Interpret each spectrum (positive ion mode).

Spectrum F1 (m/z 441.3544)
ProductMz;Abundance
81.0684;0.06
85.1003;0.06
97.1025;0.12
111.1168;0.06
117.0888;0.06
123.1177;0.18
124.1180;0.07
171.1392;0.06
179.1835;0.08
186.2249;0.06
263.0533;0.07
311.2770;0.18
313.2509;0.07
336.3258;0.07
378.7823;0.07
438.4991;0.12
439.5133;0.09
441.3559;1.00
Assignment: Tentative composition C26H49O5+. This scan alone may not settle the call. Elutes at 477 s.

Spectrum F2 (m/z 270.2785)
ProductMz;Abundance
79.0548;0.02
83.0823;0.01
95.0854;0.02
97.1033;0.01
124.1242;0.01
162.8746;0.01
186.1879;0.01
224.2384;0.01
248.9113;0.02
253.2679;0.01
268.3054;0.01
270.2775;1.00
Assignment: The ion is C17H36NO+. Elutes at 486 s.

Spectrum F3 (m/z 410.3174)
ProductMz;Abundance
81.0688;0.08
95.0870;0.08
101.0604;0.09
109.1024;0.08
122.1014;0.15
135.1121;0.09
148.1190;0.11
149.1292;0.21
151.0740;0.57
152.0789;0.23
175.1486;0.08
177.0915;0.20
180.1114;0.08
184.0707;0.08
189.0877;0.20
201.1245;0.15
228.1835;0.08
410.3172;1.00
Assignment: Fragments with one fitting formula: 135.1121 C5H15N2O2+, 81.0688 C6H9+. Elutes at 509 s.

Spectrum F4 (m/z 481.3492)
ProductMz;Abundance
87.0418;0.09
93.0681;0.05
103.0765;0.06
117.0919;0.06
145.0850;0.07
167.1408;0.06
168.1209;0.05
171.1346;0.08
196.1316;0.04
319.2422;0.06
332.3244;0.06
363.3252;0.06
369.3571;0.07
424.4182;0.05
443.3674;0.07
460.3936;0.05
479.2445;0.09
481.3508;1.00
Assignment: The ion is C26H50NaO6+. Another ion of the same compound would help confirm this. Elutes at 504 s.

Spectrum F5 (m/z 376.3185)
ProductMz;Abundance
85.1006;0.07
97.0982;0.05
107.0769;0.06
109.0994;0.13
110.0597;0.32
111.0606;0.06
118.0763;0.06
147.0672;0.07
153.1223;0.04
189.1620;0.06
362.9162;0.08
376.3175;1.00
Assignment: Likely formula C24H41NO2 ([M+H]+, ion C24H42NO2+). This scan alone may not settle the call. Confidence 0.73. Elutes at 506 s.
Fragment ions: 85.1006: C6H13+ | 110.0597: C6H8NO+ | 118.0763: C9H10+• | 147.0672: C9H9NO+• | 189.1620: C14H21+ loss of C10H21NO2 | 376.3175: C24H42NO2+ precursor
Ranked candidates for C24H41NO2 [M+H]+: N-(4-Hydroxyphenyl)stearamide, CCCCCCCCCCCCCCCCCC(=O)Nc1ccc(O)cc1, p=0.29 | N-(3-hydroxyphenyl)octadecanamide, CCCCCCCCCCCCCCCCCC(=O)Nc1cccc(O)c1, p=0.14 | N-(4-butoxyphenyl)tetradecanamide, CCCCCCCCCCCCCC(=O)Nc1ccc(OCCCC)cc1, p=0.07 | N-(3-butoxyphenyl)tetradecanamide, CCCCCCCCCCCCCC(=O)Nc1cccc(OCCCC)c1, p=0.04 | N-[4-(2-methylpropoxy)phenyl]tetradecanamide, CCCCCCCCCCCCCC(=O)Nc1ccc(OCC(C)C)cc1, p=0.03 | something else, p=0.43

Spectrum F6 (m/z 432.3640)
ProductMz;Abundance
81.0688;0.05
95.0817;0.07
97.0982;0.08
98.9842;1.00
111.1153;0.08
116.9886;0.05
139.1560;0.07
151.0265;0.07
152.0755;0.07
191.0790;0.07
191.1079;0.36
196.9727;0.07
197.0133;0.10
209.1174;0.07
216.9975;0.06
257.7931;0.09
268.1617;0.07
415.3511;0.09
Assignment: Fragments with one fitting formula: 111.1153 C8H15+, 81.0688 C6H9+. Elutes at 507 s.

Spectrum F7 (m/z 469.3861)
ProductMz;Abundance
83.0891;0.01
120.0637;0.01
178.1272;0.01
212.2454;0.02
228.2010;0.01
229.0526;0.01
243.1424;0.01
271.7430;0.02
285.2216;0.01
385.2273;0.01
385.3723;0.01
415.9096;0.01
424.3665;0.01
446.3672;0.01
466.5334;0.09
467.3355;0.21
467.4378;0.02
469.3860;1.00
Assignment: Tentative composition C26H54NaO5+. Another ion of the same compound would help confirm this. Elutes at 512 s.

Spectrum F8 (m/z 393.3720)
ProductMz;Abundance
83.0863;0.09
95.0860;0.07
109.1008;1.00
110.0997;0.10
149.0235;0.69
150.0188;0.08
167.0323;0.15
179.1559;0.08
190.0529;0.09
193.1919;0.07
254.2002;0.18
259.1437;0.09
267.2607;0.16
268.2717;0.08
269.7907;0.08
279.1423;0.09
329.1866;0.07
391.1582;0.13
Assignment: Tentative composition C26H49O2+. Elutes at 502 s.

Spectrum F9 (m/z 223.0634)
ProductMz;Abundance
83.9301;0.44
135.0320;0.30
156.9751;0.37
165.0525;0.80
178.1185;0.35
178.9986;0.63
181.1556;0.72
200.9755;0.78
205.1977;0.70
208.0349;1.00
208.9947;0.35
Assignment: Reads as siloxane background ion. This scan alone may not settle the call. Confidence 0.93. Elutes at 488 s.

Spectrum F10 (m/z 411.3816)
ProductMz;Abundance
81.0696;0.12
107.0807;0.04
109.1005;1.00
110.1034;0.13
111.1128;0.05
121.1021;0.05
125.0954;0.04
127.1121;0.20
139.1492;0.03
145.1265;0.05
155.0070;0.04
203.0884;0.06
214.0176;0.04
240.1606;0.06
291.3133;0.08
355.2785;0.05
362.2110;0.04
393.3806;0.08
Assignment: The ion is C26H51O3+. This scan alone may not settle the call. Confidence 0.94. Elutes at 500 s.
Fragment ions: 81.0696: C6H9+ | 109.1005: C8H13+ | 127.1121: C8H15O+

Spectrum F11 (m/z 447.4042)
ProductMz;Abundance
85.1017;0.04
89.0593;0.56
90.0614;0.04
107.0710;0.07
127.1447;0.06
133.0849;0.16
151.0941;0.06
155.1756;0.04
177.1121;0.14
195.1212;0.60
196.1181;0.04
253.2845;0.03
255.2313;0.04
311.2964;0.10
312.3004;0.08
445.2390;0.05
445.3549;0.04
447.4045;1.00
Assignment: [M+H]+ of C26H54O5; a weak lead is 2-[2-[2-(2-octadecoxyethoxy)ethoxy]ethoxy]ethanol, CCCCCCCCCCCCCCCCCCOCCOCCOCCOCCO or something close to it. Confidence 0.65. Elutes at 511 s.
Fragment ions: 85.1017: C6H13+ | 195.1212: C8H19O5+ | 447.4045: C26H55O5+ precursor
Ranked candidates for C26H54O5 [M+H]+: 2-[2-[2-(2-octadecoxyethoxy)ethoxy]ethoxy]ethanol, CCCCCCCCCCCCCCCCCCOCCOCCOCCOCCO, p=0.65 | something else, p=0.35

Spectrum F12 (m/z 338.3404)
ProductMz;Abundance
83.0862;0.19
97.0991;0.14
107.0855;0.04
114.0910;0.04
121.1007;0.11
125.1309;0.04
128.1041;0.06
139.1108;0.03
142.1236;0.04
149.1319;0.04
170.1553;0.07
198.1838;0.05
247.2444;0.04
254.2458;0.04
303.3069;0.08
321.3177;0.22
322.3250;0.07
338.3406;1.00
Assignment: The ion is C22H44NO+. Elutes at 500 s.

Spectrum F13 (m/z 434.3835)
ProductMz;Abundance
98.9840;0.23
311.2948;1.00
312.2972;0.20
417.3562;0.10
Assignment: The ion is C24H52NO5+. Some main peaks are unassigned, so the spectrum may be mixed. Elutes at 491 s.

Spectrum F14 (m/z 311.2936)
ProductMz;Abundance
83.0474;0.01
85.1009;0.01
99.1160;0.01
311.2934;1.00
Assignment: Likely formula C20H38O2 ([M+H]+, ion C20H39O2+). Confidence 0.81. Elutes at 481 s.
Fragment ions: 85.1009: C6H13+ | 99.1160: C7H15+ | 311.2934: C20H39O2+ precursor
Ranked candidates for C20H38O2 [M+H]+: oleyl acetate, CCCCCCCCC=CCCCCCCCCOC(C)=O, p=0.28 | 3,5,7,9,11-pentamethyldodecan-2-yl prop-2-enoate, C=CC(=O)OC(C)C(C)CC(C)CC(C)CC(C)CC(C)C, p=0.06 | something else, p=0.66

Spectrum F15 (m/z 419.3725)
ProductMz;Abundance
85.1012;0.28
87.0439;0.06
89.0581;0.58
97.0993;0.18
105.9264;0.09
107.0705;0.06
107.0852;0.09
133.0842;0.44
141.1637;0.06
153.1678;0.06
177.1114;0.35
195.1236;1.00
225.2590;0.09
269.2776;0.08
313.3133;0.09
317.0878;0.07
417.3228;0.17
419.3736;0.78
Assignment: The ion is C24H51O5+. This scan alone may not settle the call. Elutes at 477 s.

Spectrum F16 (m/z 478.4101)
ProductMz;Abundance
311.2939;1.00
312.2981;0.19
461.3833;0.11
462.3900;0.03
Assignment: The ion is C26H56NO6+. Some main peaks are unassigned, so the spectrum may be mixed. Elutes at 489 s.

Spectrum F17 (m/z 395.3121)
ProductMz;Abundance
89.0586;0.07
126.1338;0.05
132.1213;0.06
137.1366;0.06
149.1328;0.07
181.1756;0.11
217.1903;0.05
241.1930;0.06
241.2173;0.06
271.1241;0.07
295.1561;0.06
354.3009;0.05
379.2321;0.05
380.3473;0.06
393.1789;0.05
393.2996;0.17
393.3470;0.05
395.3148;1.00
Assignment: Tentative composition C24H43O4+. This scan alone may not settle the call. Elutes at 493 s.

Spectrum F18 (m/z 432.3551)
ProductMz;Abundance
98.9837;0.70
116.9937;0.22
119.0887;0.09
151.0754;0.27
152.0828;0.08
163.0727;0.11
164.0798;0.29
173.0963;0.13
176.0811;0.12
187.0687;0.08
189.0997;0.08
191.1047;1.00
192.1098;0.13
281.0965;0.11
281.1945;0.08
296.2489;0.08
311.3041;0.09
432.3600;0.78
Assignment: No annotation. Elutes at 504 s.

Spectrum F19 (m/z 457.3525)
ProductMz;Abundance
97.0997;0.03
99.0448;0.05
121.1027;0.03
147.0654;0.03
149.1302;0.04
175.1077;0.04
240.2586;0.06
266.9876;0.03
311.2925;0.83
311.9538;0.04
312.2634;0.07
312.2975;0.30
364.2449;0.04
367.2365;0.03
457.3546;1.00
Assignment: Tentative formulas, best first: C27H45N4O2+ (54% of fragment height). Precursor loses C6H10O4 to 311.2925. Elutes at 484 s.

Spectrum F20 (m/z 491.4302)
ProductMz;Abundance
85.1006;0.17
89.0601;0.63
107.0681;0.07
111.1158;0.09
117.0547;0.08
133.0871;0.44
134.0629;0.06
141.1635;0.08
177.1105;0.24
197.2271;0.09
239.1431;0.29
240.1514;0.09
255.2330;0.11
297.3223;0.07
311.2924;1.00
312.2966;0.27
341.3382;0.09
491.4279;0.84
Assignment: The ion is C28H59O6+. Elutes at 509 s.

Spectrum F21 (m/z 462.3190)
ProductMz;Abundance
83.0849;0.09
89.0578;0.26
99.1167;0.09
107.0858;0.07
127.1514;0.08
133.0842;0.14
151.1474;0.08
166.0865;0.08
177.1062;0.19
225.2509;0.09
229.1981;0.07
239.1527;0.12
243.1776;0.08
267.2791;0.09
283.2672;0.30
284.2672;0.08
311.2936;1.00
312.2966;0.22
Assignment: Tentative composition C27H44NO5+. Confidence 0.59. Elutes at 476 s.
Fragment ions: 83.0849: C6H11+ | 99.1167: C7H15+ | 107.0858: C8H11+ | 151.1474: C11H19+ | 166.0865: C9H12NO2+ | 311.2936: C20H39O2+ loss of C7H5NO3
Ranked candidates for C27H40O5 [M+NH4]+: Nummularogenin, CC1CCC2(OC1)OC1CC3C4CCC5CC(O)C(=O)CC5(C)C4CC(=O)C3(C)C1C2C, p=0.15 | CC1COC2(OC3CC4C5CCC6CC(O)CCC6(C)C5CC(=O)C4(C)C3C2C)C(=O)C1, p=0.10 | CC1CCC2(OC1)OC1CC3C4CCC5CC(O)CCC5(C)C4C(=O)C(=O)C3(C)C1C2C, p=0.08 | CC1CCC2(OC1)OC1CC3C4CCC5=CC(O)C(O)CC5(C)C4CC(=O)C3(C)C1C2C, p=0.04 | something else, p=0.63

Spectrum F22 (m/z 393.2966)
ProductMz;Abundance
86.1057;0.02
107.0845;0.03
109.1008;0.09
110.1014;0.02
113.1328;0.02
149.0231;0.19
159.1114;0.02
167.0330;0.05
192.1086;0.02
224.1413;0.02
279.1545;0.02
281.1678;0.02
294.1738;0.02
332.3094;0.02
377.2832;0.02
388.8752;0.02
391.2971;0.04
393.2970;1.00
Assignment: Tentative composition C24H41O4+. This scan alone may not settle the call. Confidence 0.64. Elutes at 500 s.
Fragment ions: 107.0845: C8H11+ | 109.1008: C8H13+ | 113.1328: C8H17+ | 149.0231: C8H5O3+ | 167.0330: C8H7O4+ | 393.2970: C24H41O4+ precursor
Ranked candidates for C24H40O4 [M+H]+: Muqubilin, CC(=CCCC1(C)CCC(C(C)C(=O)O)OO1)CCC1=C(C)CCCC1(C)C, p=0.20 | C=C1CCCC2C1(C)CCC(C)C2(C)CCC1(C)CCC(C(C)C(=O)O)OO1, p=0.09 | something else, p=0.71

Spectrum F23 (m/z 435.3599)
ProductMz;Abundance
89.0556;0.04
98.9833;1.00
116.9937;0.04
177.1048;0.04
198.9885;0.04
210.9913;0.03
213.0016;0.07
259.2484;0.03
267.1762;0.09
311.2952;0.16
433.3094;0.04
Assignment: [M+H]+ of C24H51O4P; best candidate, uncertain: Tris(2-ethylhexyl)phosphate, CCCCC(CC)COP(=O)(OCC(CC)CCCC)OCC(CC)CCCC. Class: Organic phosphoric acids and derivatives. This scan alone may not settle the call. Confidence 0.53. Elutes at 493 s.
Fragment ions: 98.9833: H4O4P+
Ranked candidates for C24H51O4P [M+H]+: Tris(2-ethylhexyl)phosphate, CCCCC(CC)COP(=O)(OCC(CC)CCCC)OCC(CC)CCCC, p=0.53 | trioctyl phosphate, CCCCCCCCOP(=O)(OCCCCCCCC)OCCCCCCCC, p=0.06 | something else, p=0.41

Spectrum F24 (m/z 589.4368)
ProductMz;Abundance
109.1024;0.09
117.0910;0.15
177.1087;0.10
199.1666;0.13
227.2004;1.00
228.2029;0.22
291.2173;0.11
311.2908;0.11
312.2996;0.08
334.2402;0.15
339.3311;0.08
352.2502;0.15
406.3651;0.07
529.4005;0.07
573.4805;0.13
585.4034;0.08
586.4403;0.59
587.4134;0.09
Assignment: Fragments with one fitting formula: 117.0910 C6H13O2+. Elutes at 512 s.

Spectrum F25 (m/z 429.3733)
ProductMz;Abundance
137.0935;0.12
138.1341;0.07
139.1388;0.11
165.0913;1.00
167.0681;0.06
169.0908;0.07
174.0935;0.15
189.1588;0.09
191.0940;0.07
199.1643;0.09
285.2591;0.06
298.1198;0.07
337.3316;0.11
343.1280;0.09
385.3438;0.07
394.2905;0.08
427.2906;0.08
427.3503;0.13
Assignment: The ion is C29H49O2+. This scan alone may not settle the call. Confidence 0.95. Elutes at 485 s.
Fragment ions: 165.0913: C10H13O2+ | 385.3438: C27H45O+ loss of C2H4O

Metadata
Species: Homo sapiens
Acquired on: maXis impact HD
Preparation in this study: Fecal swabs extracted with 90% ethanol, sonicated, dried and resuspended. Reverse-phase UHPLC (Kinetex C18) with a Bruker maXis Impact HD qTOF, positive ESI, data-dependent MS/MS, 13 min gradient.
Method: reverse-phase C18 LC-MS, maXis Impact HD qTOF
Material: stool (fecal swab)
Extract: 90% ethanol-water
Project: American Gut Phase 1 - Metabolomics
Keywords: human, stool, fecal, metabolome
